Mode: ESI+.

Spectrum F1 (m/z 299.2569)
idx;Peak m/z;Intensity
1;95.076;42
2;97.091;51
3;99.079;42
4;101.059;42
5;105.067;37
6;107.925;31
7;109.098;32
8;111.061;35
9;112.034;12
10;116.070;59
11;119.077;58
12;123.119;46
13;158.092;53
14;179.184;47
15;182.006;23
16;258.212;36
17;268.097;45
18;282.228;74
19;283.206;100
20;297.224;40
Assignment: Neutral losses: NH3 to 282.228. No formula scored well. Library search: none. RT = 21.1 min

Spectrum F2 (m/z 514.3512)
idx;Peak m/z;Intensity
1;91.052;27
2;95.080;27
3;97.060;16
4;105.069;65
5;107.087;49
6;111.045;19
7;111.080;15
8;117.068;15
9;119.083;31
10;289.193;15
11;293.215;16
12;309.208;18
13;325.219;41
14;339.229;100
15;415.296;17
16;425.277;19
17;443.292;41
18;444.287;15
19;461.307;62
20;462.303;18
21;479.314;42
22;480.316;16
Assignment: Neutral losses: H2O + NH3 to 479.314. Small ions: 111.045 C6H7O2+, 107.087 C8H11+. Ranked ion formulas (unconfirmed): C31H48NO5+ (score 0.35, explains 86%). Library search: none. RT = 23.1 min

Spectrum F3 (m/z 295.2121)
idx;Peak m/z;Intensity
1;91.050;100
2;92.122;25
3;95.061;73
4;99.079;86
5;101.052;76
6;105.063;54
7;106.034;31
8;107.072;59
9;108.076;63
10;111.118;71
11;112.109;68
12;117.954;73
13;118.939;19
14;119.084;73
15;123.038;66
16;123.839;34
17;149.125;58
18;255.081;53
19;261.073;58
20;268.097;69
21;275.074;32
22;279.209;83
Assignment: Small ions: 111.118 C8H15+, 95.061 C5H7N2+. No formula scored well. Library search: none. RT = 22.1 min

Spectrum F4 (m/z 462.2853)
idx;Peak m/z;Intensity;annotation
1;91.049;13;
2;103.052;7;C8H7+
3;104.063;6;
4;105.069;42;C8H9+
5;106.072;4;
6;107.082;15;
7;109.101;10;C8H13+
8;115.053;11;C9H7+
9;117.070;25;C9H9+
10;128.061;9;
11;129.069;16;C10H9+
12;131.078;8;
13;133.092;9;
14;256.180;5;
15;263.158;3;
16;303.208;5;C23H27+ (loss of C3H13NO6)
17;321.218;10;C23H29O+ (loss of C3H11NO5)
18;331.207;4;
19;349.214;53;C24H29O2+ (loss of C2H11NO4)
20;350.225;5;
21;367.225;100;C24H31O3+ (loss of C2H9NO3)
22;368.236;12;
Assignment: Ion formula probably C26H40NO6+. RT = 22.3 min

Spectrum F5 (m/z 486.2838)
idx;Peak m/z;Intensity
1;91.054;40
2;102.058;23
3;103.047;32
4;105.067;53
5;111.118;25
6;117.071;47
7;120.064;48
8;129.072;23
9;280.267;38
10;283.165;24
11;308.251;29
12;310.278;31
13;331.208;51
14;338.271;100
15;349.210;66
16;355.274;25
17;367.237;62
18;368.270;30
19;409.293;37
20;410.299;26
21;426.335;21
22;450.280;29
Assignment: Small ions: 120.064 C4H10NO3+, 111.118 C8H15+. No formula scored well. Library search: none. RT = 21.3 min

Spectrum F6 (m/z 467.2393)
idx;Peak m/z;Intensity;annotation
1;407.219;100;
2;408.220;21;
3;409.229;5;C24H34NaO4+ (loss of C2H2O2)
4;467.242;20;precursor
Assignment: Tentatively Bufotalin, CC(=O)OC1CC2(O)C3CCC4CC(O)CCC4(C)C3CCC2(C)C1c1ccc(=O)oc1 (C26H36O6, [M+Na]+). Class: Steroids and steroid derivatives. RT = 22.4 min.
Structure candidates for C26H36O6 [M+Na]+, most likely first: 0.61 Bufotalin, CC(=O)OC1CC2(O)C3CCC4CC(O)CCC4(C)C3CCC2(C)C1c1ccc(=O)oc1 | 0.39 not listed

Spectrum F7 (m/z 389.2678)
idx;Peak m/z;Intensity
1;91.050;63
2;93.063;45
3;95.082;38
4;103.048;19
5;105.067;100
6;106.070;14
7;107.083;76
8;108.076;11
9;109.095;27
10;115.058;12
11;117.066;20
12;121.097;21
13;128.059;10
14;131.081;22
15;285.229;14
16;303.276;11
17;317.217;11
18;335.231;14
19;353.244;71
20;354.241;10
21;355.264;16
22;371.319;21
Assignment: Ion formula probably C24H37O4+. Much of the strong signal is not assigned to this ion. RT = 23.0 min

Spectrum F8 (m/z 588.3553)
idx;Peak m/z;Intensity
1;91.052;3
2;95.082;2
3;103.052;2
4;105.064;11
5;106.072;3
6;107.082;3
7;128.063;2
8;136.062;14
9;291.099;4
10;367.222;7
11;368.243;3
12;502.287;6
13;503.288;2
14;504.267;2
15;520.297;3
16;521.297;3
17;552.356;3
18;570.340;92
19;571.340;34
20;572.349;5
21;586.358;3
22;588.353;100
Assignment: Neutral losses: H2O to 570.340. Small ions: 105.064 C3H9N2O2+. No formula scored well. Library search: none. RT = 21.8 min

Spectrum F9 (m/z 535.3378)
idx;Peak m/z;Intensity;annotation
1;91.047;5;
2;95.089;4;
3;102.052;40;
4;103.052;7;
5;105.065;9;C3H9N2O2+
6;106.075;4;
7;107.081;14;C3H11N2O2+
8;129.069;7;C10H9+
9;133.098;5;C5H13N2O2+
10;136.073;9;
11;293.119;5;
12;326.262;19;
13;327.269;7;C23H35O+
14;349.215;10;
15;350.217;4;
16;354.262;100;C20H36NO4+ (loss of C9H11NO3)
17;355.263;23;
18;356.284;4;
19;367.228;26;
20;368.229;11;
21;412.260;4;
22;533.282;8;
Assignment: Ion formula probably C29H47N2O7+. RT = 22.6 min

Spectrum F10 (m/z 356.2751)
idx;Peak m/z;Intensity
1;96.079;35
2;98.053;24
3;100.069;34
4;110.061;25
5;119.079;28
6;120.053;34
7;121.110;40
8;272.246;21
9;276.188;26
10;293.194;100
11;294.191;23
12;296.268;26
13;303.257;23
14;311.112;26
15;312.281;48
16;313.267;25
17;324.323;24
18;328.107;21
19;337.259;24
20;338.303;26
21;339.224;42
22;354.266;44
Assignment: Neutral losses: HNCO to 313.267, CO2 to 312.281. Small ions: 119.079 C4H11N2O2+, 110.061 C6H8NO+. No formula scored well. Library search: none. RT = 23.0 min

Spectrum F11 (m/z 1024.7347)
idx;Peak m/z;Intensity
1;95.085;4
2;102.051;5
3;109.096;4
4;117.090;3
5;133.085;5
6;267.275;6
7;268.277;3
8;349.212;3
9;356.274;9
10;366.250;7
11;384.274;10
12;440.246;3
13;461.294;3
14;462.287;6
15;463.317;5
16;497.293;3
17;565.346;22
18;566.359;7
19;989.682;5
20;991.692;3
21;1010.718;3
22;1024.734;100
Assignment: No formula scored well. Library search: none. RT = 22.2 min

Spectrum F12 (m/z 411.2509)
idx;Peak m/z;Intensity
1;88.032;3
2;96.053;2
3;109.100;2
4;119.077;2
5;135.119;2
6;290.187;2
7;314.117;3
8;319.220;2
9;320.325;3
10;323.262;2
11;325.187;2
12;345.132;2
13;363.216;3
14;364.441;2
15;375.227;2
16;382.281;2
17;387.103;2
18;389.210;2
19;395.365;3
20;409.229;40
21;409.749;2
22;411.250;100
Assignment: Ion formula probably C24H36NaO4+. This ion alone may not settle the call. RT = 23.0 min

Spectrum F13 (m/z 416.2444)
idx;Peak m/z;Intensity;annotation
1;91.050;15;
2;105.070;31;C8H9+
3;107.088;6;
4;109.093;8;
5;115.057;6;
6;117.069;10;C9H9+
7;121.071;5;
8;128.059;10;
9;129.060;7;
10;141.071;6;C11H9+
11;277.190;4;
12;285.112;7;C17H17O4+ (loss of C7H17NO)
13;302.104;7;C16H16NO5+ (loss of C8H18)
14;335.207;8;
15;337.217;5;C23H29O2+ (loss of CH5NO3)
16;347.194;5;
17;363.185;11;
18;365.209;20;
19;381.205;100;C24H29O4+ (loss of H2O + NH3)
20;382.209;17;
21;383.224;11;
22;399.216;22;C24H31O5+ (loss of NH3)
Assignment: Ion formula probably C24H34NO5+. RT = 21.1 min

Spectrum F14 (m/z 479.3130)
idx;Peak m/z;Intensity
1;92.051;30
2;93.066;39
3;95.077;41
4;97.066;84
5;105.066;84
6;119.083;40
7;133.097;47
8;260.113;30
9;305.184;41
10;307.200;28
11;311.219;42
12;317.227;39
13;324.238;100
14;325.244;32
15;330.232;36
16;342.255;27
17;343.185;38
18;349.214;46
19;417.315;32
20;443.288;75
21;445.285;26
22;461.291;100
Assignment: Neutral losses: 2 H2O to 443.288. Small ions: 97.066 C6H9O+. No formula scored well. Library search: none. RT = 22.5 min

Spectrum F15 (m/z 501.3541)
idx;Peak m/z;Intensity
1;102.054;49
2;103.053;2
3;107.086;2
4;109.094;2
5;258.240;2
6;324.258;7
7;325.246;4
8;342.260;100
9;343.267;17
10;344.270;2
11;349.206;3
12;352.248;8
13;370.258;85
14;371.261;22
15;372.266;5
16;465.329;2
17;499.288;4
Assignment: Small ions: 102.054 C4H8NO2+. Ranked ion formulas (unconfirmed): C26H49N2O7+ (score 0.24, explains 86%). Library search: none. RT = 23.0 min

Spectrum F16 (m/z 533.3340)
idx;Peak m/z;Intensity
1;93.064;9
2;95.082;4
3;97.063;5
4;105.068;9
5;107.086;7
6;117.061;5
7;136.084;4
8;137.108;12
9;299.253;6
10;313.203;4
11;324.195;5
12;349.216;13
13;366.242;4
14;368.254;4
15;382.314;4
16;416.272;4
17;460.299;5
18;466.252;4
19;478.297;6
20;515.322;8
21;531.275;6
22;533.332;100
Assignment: Neutral losses: H2O to 515.322. Small ions: 137.108 C8H13N2+, 107.086 C8H11+. Ranked ion formulas (unconfirmed): C26H50N2O7P+ (score 0.30, explains 86%); C28H45N4O6+ (score 0.16, explains 86%). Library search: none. RT = 21.3 min

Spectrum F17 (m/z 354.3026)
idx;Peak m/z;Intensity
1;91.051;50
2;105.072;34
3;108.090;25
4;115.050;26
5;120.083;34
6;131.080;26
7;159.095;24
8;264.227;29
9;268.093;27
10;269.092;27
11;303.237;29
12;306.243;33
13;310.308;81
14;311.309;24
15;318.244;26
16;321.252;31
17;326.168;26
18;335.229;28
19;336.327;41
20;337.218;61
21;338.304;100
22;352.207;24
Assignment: Ion formula probably C21H40NO3+. RT = 21.3 min

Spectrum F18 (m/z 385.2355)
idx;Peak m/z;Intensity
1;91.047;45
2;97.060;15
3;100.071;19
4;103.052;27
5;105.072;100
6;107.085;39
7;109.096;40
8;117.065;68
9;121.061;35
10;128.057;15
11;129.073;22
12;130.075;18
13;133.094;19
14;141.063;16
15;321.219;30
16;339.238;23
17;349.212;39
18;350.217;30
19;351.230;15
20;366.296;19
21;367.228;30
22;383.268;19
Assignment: Neutral losses: 2 H2O to 349.212, CH2O2 + H2O to 321.219. No formula scored well. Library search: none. RT = 21.4 min

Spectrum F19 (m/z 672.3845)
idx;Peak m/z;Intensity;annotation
1;105.063;2;
2;115.056;2;C9H7+
3;136.075;2;C8H10NO+
4;287.158;3;
5;296.164;3;
6;297.160;2;
7;313.266;4;
8;331.273;3;
9;377.131;2;
10;378.229;4;C21H32NO5+
11;396.239;13;
12;423.221;6;C23H32N2NaO4+
13;424.222;2;
14;538.318;2;
15;559.292;5;
16;560.303;3;
17;619.320;2;
18;657.461;2;
19;669.278;2;
20;670.399;2;
21;670.590;2;
22;672.380;100;precursor
Assignment: Likely formula C34H55N3O9 ([M+Na]+, ion C34H55N3NaO9+). Class: Polypeptides. This ion alone may not settle the call. RT = 21.0 min

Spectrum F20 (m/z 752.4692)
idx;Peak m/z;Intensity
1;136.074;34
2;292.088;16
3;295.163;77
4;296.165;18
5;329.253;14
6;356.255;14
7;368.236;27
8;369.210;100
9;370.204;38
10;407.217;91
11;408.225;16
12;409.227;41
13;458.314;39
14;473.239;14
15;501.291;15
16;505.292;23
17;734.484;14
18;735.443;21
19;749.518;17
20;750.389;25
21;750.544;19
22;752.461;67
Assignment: Neutral losses: NH3 to 735.443. Ranked ion formulas (unconfirmed): C37H71NO12P+ (score 0.30, explains 88%); C39H66N3O11+ (score 0.14, explains 88%). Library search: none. RT = 22.9 min

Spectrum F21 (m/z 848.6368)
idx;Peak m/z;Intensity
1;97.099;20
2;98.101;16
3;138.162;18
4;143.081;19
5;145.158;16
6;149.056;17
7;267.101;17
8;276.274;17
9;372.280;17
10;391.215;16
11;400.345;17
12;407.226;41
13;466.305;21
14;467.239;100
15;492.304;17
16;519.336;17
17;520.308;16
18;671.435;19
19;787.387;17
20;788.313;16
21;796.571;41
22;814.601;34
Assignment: Small ions: 145.158 C9H21O+, 97.099 C7H13+. No formula scored well. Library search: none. RT = 22.5 min

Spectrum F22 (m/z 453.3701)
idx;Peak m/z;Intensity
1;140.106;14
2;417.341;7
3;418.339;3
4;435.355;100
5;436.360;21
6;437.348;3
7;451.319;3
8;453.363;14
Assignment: Neutral losses: H2O to 435.355. Ranked ion formulas (unconfirmed): C26H49N2O4+ (score 0.57, explains 79%). If right, neutral C26H48N2O4, [M+H]+. Under C26H49N2O4+: peaks explained: 435.355 C26H47N2O3+, 417.341 C26H45N2O2+, 140.106 C8H14NO+. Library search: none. RT = 21.5 min

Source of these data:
Sample origin: Bacillus velezensis
MS platform: micrOTOF-Q II
Material: bacterial culture extract
Medium: A1 liquid medium
Extract: ethyl acetate
Insecticidal activity class: C
Method: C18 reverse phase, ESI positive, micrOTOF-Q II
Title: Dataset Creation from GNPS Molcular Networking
